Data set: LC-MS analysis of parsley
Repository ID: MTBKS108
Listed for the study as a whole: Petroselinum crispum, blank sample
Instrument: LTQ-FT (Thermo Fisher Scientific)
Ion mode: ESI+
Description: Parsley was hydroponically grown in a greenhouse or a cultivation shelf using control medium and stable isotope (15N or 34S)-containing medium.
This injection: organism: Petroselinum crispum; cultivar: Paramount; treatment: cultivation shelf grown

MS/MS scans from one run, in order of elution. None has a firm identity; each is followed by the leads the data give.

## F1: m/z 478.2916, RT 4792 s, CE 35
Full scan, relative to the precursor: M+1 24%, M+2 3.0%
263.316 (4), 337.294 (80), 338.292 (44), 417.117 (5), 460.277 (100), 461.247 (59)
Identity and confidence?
Tentative composition C23H45NO7P+. This scan alone may not settle the call.

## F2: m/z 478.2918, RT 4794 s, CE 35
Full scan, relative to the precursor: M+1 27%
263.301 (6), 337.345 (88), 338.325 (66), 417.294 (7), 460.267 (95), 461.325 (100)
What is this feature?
Tentative composition C23H45NO7P+. This scan alone may not settle the call. Much of the strong signal is not assigned to this ion.

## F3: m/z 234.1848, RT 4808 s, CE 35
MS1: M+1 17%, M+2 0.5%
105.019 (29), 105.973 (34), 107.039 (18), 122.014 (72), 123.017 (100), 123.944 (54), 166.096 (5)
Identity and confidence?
Tentative composition C15H24NO+. This scan alone may not settle the call. Much of the strong signal is not assigned to this ion.

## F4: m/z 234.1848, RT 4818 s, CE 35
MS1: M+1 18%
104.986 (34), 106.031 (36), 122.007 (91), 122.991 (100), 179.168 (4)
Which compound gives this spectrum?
Ion formula C15H24NO+; adduct and structure open. This scan alone may not settle the call. Much of the strong signal is not assigned to this ion.

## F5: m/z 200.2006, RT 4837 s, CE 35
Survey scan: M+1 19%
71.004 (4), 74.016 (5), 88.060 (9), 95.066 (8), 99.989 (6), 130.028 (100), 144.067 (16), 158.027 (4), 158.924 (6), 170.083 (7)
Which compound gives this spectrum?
Tentative composition C12H26NO+. This scan alone may not settle the call. Much of the strong signal is not assigned to this ion.

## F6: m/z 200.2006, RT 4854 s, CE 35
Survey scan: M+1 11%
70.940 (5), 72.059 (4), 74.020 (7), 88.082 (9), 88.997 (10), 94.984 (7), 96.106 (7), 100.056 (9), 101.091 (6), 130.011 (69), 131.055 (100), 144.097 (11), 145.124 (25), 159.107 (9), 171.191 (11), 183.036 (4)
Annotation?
Tentative composition C12H26NO+. Much of the strong signal is not assigned to this ion.

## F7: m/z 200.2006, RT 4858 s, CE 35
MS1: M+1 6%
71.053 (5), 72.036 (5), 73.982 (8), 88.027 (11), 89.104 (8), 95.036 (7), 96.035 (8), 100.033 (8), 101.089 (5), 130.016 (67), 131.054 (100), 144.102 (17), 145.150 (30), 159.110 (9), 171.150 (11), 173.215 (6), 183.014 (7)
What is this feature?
Tentative composition C12H26NO+. Much of the strong signal is not assigned to this ion.

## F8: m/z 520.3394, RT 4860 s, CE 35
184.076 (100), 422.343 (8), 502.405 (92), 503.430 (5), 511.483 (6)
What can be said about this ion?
Tentatively the lipid LPC 18:2 (C26H50NO7P, [M+H]+). (p = 0.57) The spectrum may be mixed.
Assigned peaks: 184.076 = C12H10NO+

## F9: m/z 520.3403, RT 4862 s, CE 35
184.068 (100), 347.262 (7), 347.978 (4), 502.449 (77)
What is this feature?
Tentative composition C26H51NO7P+. Much of the strong signal is not assigned to this ion. The spectrum may be mixed.

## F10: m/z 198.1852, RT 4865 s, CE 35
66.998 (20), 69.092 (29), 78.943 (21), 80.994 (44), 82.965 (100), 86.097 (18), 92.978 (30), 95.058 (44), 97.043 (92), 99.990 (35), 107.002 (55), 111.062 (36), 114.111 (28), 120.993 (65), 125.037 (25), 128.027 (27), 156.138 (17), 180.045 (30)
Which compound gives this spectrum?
Tentative composition C12H24NO+. Much of the strong signal is not assigned to this ion. The spectrum may be mixed.

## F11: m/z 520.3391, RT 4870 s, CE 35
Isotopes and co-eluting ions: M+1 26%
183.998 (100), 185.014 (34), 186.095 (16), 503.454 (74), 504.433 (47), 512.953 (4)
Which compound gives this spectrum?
Tentative composition C26H51NO7P+. This scan alone may not settle the call. Much of the strong signal is not assigned to this ion.

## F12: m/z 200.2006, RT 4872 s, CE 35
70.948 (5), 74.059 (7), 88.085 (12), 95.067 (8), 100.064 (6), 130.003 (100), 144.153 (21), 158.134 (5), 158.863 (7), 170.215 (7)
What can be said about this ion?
Tentative composition C12H26NO+. Much of the strong signal is not assigned to this ion.

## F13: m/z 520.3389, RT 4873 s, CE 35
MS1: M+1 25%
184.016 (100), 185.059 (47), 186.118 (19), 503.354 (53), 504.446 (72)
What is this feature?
Tentative composition C26H51NO7P+. This scan alone may not settle the call.

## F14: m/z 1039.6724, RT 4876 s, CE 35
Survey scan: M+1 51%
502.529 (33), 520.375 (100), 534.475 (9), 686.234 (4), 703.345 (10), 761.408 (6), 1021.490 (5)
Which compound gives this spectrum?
Tentative composition C52H101N2O14P2+. Another ion of the same compound would help confirm this. Much of the strong signal is not assigned to this ion.

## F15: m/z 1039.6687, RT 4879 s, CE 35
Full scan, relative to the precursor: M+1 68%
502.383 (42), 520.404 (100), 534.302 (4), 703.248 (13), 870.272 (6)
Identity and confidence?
Tentative composition C52H101N2O14P2+. Another ion of the same compound would help confirm this. Much of the strong signal is not assigned to this ion.
